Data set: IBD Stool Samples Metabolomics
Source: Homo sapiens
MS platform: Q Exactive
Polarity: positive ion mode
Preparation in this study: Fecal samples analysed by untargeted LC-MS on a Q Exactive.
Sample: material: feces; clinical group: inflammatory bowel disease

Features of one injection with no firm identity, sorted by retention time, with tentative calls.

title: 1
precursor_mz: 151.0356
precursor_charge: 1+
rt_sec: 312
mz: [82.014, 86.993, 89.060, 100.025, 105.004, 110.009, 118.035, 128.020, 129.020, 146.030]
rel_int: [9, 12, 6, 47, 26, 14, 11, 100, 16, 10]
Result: Likely magnesium adduct ion: MgC5H7N2O2+.

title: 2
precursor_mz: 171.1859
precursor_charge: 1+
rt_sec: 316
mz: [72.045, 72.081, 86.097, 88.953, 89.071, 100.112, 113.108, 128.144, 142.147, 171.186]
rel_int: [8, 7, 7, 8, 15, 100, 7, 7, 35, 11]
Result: C10H23N2+; most likely C10H22N2 as [M+H]+. No structure assigned.
Peak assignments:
171.186 precursor
128.144 C8H18N+ loss of C2H5N
113.108 C6H13N2+ loss of C4H10
100.112 C6H14N+ loss of C4H9N
86.097 C5H12N+ loss of C5H11N
72.081 C4H10N+ loss of C6H13N
Possible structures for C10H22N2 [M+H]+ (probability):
0.17 N,N,N',N'-tetraethylethene-1,2-diamine, CCN(C=CN(CC)CC)CC
0.83 not listed

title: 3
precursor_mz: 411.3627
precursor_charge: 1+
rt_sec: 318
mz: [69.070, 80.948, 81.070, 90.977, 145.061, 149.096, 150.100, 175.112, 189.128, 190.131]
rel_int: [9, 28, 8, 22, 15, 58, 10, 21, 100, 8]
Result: Ion formula probably C29H47O+.
Peak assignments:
189.128 C13H17O+
175.112 C12H15O+
149.096 C10H13O+
81.070 C6H9+
69.070 C5H9+
Possible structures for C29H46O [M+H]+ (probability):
0.14 CC(C)=CCCC(C)CCCC(C)=CCCC1(C)CCc2cc(C)c(C)c(C)c2O1
0.03 CC(C)=CCCC(C)CCCC(C)=CCCC1(C)CCc2c(C)cc(C)c(C)c2O1 (in silico)
0.83 not listed

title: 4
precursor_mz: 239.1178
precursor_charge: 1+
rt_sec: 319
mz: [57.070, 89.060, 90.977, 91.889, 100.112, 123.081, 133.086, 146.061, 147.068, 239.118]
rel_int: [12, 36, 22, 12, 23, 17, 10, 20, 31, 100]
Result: Ion formula probably C15H15N2O+. A better scan would help confirm this.

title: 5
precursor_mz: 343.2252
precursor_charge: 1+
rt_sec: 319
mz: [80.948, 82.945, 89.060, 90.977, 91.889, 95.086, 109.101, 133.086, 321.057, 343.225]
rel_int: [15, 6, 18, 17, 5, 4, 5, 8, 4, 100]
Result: Composition C20H32NaO3+; not identified further. Another ion of the same compound would help confirm this.

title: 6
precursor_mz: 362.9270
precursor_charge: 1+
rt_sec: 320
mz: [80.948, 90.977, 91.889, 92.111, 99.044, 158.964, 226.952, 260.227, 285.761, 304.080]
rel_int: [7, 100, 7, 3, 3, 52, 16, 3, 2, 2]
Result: Reads as inorganic or metal-containing ion.

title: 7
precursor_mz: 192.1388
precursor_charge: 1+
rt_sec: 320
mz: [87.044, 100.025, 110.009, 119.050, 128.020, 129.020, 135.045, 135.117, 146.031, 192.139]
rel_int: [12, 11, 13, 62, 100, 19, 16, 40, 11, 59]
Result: Ion formula probably C12H18NO+. Some main peaks are unassigned, so the spectrum may be mixed.

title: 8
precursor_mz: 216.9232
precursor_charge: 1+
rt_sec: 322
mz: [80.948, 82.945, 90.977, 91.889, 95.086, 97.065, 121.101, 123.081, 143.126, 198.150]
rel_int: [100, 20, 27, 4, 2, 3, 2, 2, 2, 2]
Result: Likely salt cluster ion: C2O2ClF3Na3+.
